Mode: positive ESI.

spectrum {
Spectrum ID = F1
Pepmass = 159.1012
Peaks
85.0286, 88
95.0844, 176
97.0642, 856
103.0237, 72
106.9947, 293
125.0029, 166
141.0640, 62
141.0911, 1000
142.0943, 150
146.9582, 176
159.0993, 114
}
Ion C8H15O3+, likely [M+H]+ of C8H14O3; structure open. This scan alone may not settle the call. Confidence 0.90. It comes off at 1.0 min.
Peak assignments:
  85.0286 C4H5O2+ loss of C4H10O
  95.0844 C7H11+ loss of CH2O2 + H2O
  97.0642 C6H9O+ loss of C2H6O2
  141.0911 C8H13O2+ loss of H2O

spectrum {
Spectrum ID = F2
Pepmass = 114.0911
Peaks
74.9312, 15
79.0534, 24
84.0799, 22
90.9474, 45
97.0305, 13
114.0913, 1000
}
Ion C6H12NO+, likely [M+H]+ of C6H11NO; structure open. It comes off at 1.0 min.

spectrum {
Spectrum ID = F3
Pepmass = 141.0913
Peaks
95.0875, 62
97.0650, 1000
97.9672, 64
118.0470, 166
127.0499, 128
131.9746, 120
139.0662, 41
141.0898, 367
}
The ion is C8H13O2+. This scan alone may not settle the call. Confidence 0.94. It comes off at 1.1 min.
Peak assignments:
  97.0650 C6H9O+ loss of C2H4O
  141.0898 precursor

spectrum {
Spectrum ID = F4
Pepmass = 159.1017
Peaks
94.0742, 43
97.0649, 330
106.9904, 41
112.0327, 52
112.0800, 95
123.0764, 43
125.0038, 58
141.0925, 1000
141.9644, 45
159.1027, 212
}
The ion is C8H15O3+. This scan alone may not settle the call. It comes off at 1.1 min.

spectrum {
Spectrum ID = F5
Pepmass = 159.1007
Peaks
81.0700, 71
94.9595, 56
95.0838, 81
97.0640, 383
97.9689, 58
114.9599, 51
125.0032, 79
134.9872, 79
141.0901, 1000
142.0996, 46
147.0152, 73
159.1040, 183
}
Ion C8H15O3+, likely [M+H]+ of C8H14O3; structure open. This scan alone may not settle the call. Confidence 0.89. It comes off at 1.1 min.
Peak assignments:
  81.0700 C6H9+ loss of C2H6O3
  97.0640 C6H9O+ loss of C2H6O2
  141.0901 C8H13O2+ loss of H2O

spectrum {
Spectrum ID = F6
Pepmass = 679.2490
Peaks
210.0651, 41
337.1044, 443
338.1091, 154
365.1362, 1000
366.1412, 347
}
Tentative composition C35H35N8O5S+. This scan alone may not settle the call. Confidence 0.72. It comes off at 1.3 min.
Candidates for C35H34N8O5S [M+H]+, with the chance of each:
  [C-]#[N+]C(=Cc1cc2c(s1)-c1ccc(N(C)CCOC(=O)NCc3ccc(COc4nc(N)nc5nc[nH]c45)cc3)cc1C2(C)C)C(=O)OC 20%
  COC(=O)C(C#N)=Cc1cc2c(s1)-c1ccc(N(C)CCOC(=O)NCc3ccc(COc4nc(N)nc5nc[nH]c45)cc3)cc1C2(C)C 9%
  none of these 71%

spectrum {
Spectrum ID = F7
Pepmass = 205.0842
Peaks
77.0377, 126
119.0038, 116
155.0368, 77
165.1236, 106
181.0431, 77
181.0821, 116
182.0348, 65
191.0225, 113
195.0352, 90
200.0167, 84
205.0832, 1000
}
Tentative composition C10H14NaO3+. This scan alone may not settle the call. It comes off at 1.3 min.

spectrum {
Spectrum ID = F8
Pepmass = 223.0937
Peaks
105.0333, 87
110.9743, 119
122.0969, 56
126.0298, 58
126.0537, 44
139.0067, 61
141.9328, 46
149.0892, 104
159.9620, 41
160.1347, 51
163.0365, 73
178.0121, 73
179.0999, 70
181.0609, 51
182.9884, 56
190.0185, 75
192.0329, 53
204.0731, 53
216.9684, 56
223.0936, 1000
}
Tentative composition C10H16NaO4+. This scan alone may not settle the call. It comes off at 1.4 min.

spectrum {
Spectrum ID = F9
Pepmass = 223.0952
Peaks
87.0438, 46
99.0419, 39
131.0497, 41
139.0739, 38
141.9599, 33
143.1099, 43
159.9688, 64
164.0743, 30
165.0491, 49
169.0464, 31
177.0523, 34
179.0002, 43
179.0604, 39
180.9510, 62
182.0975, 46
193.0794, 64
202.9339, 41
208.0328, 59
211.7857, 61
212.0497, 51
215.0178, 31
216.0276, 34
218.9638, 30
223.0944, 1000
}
Tentative composition C10H16NaO4+. This scan alone may not settle the call. It comes off at 1.4 min.

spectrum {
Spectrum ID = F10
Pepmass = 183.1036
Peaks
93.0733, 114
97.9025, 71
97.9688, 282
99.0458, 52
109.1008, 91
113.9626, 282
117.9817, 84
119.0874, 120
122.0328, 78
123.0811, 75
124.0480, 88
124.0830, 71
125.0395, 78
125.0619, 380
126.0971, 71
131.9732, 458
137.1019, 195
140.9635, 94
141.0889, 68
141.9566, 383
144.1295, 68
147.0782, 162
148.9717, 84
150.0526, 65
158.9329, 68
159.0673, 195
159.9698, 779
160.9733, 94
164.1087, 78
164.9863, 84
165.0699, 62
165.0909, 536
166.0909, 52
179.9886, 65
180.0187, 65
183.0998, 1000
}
Likely inorganic or metal-containing ion. This scan alone may not settle the call. Confidence 0.78. It comes off at 1.4 min.

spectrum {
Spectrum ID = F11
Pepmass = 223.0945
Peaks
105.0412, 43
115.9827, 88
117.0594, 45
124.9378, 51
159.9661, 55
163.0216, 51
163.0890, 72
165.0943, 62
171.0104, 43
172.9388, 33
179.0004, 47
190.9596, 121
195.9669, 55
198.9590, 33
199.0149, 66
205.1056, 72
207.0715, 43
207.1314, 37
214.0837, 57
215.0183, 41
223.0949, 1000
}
Tentative composition C10H16NaO4+. This scan alone may not settle the call. It comes off at 1.4 min.

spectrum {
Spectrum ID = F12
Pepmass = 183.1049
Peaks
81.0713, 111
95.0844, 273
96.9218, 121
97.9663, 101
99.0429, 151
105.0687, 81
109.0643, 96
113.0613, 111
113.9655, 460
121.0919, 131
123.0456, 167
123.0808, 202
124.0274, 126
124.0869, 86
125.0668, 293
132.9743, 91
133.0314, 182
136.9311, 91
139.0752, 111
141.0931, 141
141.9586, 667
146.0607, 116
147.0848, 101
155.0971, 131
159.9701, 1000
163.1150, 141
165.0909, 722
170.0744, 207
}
Likely inorganic or metal-containing ion. This scan alone may not settle the call. Confidence 0.72. It comes off at 1.5 min.

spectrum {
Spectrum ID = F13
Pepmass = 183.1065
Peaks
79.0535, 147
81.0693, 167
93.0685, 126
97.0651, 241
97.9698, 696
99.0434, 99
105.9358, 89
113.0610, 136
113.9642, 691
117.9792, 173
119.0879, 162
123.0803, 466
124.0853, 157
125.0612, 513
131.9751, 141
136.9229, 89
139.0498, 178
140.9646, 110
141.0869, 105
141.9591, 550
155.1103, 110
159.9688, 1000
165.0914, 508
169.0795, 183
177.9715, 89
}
Likely inorganic or metal-containing ion. This scan alone may not settle the call. Confidence 0.77. It comes off at 1.5 min.

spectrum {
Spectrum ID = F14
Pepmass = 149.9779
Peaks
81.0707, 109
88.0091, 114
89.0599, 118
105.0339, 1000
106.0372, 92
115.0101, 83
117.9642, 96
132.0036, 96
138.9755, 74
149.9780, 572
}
Not annotated. It comes off at 1.5 min.

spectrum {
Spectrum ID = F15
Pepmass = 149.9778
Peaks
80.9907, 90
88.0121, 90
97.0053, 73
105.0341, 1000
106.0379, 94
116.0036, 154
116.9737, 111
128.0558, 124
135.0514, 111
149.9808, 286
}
Tentative composition C4H5ClNOS+. It comes off at 1.5 min.

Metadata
Organism: Homo sapiens
Mass spectrometer: maXis
Material: feces
Project: Danone fermentation study
